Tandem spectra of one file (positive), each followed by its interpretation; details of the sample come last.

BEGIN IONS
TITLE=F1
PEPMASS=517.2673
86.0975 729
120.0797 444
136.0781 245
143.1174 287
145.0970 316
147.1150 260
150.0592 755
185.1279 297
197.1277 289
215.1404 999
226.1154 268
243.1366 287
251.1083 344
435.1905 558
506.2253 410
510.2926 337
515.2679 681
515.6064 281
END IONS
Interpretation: Low-mass fragments fit 145.0970 C6H13N2O2+, 86.0975 C5H12N+. Often a marker: 86.0975 (leucine or isoleucine immonium); isomers are possible. It comes off at 3.2 min.

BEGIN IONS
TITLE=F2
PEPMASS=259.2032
84.0799 190 C5H10N+
86.0976 952 C5H12N+
88.0381 125
110.0619 238
113.1065 130 C6H13N2+
125.0712 130 C6H9N2O+
129.0542 359 C6H9O3+
146.1172 125 C7H16NO2+
147.0708 138
148.1110 117
152.1052 208
160.0414 112
160.1343 999 C8H18NO2+ loss of C5H9NO
194.1161 580
195.1233 190
212.1296 394
250.7991 125
259.2023 510 C13H27N2O3+ (precursor)
END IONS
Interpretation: C13H27N2O3+; most likely C13H26N2O3 as [M+H]+. No structure assigned. This scan alone may not settle the call. Estimated probability 0.84. It comes off at 3.2 min.

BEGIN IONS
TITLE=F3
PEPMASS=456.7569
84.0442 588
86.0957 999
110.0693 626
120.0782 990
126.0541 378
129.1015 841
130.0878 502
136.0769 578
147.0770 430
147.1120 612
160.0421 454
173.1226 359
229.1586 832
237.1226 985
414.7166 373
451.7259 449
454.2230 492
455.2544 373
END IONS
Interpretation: Low-mass fragments fit 147.1120 C6H15N2O2+, 136.0769 C8H10NO+, 130.0878 C6H12NO2+, 86.0957 C5H12N+. Often a marker: 136.0769 (tyrosine immonium), 86.0957 (leucine or isoleucine immonium); isomers are possible. It comes off at 3.2 min.

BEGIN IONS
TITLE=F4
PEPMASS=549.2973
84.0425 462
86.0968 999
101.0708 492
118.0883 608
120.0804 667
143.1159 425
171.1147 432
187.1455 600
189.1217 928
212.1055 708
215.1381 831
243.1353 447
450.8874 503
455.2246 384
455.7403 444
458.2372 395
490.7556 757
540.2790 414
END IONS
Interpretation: Neutral losses: C3H9NO2 to 458.2372. Low-mass fragments fit 101.0708 C4H9N2O+, 86.0968 C5H12N+. Often a marker: 86.0968 (leucine or isoleucine immonium); isomers are possible. It comes off at 3.2 min.

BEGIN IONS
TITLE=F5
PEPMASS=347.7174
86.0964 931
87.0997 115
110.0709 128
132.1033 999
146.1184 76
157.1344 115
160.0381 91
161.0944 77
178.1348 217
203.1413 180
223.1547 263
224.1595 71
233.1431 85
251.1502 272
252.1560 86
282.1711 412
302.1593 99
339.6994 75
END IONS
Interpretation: Low-mass fragments fit 132.1033 C6H14NO2+, 86.0964 C5H12N+. Often a marker: 86.0964 (leucine or isoleucine immonium); isomers are possible. It comes off at 3.2 min.

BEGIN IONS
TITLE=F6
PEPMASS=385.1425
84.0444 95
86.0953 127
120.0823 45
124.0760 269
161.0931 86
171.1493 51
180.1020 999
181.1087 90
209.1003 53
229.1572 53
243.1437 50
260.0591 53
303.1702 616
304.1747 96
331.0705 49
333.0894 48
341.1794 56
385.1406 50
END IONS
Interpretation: Low-mass fragments fit 86.0953 C5H12N+, 84.0444 C4H6NO+. Tentative formulas, best first: C17H25N2O6S+, score 0.09. It comes off at 3.3 min.

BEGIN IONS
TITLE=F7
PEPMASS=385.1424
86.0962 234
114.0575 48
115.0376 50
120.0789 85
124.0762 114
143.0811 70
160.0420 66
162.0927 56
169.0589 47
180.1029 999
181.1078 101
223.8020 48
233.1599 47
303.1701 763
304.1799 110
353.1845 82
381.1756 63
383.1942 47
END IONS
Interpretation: Low-mass fragments fit 86.0962 C5H12N+. Often a marker: 86.0962 (leucine or isoleucine immonium); isomers are possible. Tentative formulas, best first: C17H25N2O6S+, score 0.09. It comes off at 3.3 min.

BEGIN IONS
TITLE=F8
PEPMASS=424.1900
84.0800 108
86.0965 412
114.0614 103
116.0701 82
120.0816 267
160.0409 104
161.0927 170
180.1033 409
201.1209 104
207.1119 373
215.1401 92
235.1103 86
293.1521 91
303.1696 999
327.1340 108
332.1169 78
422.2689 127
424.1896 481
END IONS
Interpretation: Low-mass fragments fit 120.0816 C8H10N+, 116.0701 C5H10NO2+, 86.0965 C5H12N+, 84.0800 C5H10N+. Often a marker: 120.0816 (phenylalanine immonium), 86.0965 (leucine or isoleucine immonium); isomers are possible. Tentative formulas, best first: C20H30N3O5S+, score 0.10. It comes off at 3.3 min.

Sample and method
Organism or sample type: Mus musculus
Instrument: maXis
Extract: ethanol-water (9:1)
Method: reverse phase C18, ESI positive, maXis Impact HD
Material: feces
Study: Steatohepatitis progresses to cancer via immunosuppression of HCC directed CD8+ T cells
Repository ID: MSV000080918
